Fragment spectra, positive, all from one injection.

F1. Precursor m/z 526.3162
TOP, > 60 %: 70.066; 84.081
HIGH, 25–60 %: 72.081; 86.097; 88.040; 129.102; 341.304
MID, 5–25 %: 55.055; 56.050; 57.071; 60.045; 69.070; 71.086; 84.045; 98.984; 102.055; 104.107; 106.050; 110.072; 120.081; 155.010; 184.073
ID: A weak lead: LPS 18:0, C24H48NO9P, [M+H]+. Estimated probability 0.58. Observed at 6.0 min.
Annotated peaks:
m/z 55.055 C4H7+
m/z 56.050 C3H6N+
m/z 57.071 C4H9+
m/z 60.045 C2H6NO+
m/z 69.070 C5H9+
m/z 70.066 C4H8N+
m/z 71.086 C5H11+
m/z 72.081 C4H10N+
m/z 84.045 C4H6NO+
m/z 84.081 C5H10N+
m/z 86.097 C5H12N+
m/z 88.040 C3H6NO2+
m/z 98.984 H4O4P+
m/z 102.055 C4H8NO2+
m/z 104.107 C5H14NO+
m/z 106.050 C3H8NO3+
m/z 120.081 C8H10N+
m/z 155.010 C3H8O5P+
m/z 184.073 C5H15NO4P+

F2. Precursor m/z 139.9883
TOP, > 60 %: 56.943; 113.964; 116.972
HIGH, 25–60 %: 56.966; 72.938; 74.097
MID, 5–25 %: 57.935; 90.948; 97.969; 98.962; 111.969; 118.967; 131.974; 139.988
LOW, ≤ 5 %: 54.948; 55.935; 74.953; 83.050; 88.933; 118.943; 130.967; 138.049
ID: Reads as inorganic or metal-containing ion. Estimated probability 0.80. Observed at 6.1 min.

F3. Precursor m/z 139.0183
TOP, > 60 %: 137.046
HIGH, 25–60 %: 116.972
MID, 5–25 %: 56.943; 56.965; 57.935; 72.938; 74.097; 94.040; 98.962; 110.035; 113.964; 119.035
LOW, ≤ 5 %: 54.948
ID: Reads as inorganic or metal-containing ion. This scan alone may not settle the call. Estimated probability 0.78. Observed at 6.0 min.

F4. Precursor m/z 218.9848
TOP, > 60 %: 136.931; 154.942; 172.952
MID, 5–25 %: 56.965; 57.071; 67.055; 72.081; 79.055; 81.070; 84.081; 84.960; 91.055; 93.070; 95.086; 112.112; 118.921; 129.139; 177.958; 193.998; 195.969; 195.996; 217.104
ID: Reads as inorganic or metal-containing ion. This scan alone may not settle the call. Estimated probability 0.78. Observed at 6.0 min.

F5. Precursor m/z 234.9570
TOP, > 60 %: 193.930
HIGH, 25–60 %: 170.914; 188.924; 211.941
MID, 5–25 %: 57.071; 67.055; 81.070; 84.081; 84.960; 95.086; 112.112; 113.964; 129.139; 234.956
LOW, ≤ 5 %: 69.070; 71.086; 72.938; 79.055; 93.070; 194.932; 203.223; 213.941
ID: Reads as inorganic or metal-containing ion. Estimated probability 0.80. Observed at 6.0 min.

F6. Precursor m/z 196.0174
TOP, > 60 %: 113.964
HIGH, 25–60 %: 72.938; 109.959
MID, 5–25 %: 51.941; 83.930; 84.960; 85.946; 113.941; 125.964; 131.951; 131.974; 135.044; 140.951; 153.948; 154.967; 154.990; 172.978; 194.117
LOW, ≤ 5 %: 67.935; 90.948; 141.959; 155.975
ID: Reads as inorganic or metal-containing ion. Estimated probability 0.80. Observed at 6.1 min.

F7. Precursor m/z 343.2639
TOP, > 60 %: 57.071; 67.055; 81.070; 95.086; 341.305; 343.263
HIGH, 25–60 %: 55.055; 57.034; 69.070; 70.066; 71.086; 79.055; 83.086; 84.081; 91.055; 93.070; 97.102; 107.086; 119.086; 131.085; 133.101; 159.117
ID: By mass alone: 159.117 C12H15+, 133.101 C10H13+, 131.085 C10H11+, 119.086 C9H11+, 107.086 C8H11+, 97.102 C7H13+, 95.086 C7H11+, 93.070 C7H9+, 91.055 C7H7+, 84.081 C5H10N+, 83.086 C6H11+, 81.070 C6H9+, 79.055 C6H7+, 71.086 C5H11+, 70.066 C4H8N+, 69.070 C5H9+, 67.055 C5H7+, 57.071 C4H9+, 57.034 C3H5O+, 55.055 C4H7+. Often a marker: 91.055 (benzyl or tropylium), 84.081 (lysine or pipecolate immonium), 70.066 (proline immonium); isomers are possible. Formula: undetermined. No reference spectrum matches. Observed at 6.1 min.

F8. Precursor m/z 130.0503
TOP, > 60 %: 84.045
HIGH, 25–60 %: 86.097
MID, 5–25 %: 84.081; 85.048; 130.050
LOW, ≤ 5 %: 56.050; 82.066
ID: [M+H]+ of C5H7NO3; probably Pyroglutamic acid, O=C1CCC(C(=O)O)N1 or a near isomer. Class: Carboxylic acids and derivatives. Estimated probability 0.78. Observed at 6.1 min.
Annotated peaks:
m/z 84.045 C4H6NO+
m/z 130.050 C5H8NO3+ precursor
Structure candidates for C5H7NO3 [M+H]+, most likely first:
Pyroglutamic acid, O=C1CCC(C(=O)O)N1 44%
4-hydroxy-2,3-dihydro-1H-pyrrole-2-carboxylic acid, O=C(O)C1CC(O)=CN1 3%
other 53%

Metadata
Source: Mus musculus
Acquired on: Q Exactive Plus
Health: acute Chagas disease (T. cruzi infected)
Treatment: carnitine
Time: 10 days of treatment
Intestine segment position: C
Material: large intestine tissue
Title: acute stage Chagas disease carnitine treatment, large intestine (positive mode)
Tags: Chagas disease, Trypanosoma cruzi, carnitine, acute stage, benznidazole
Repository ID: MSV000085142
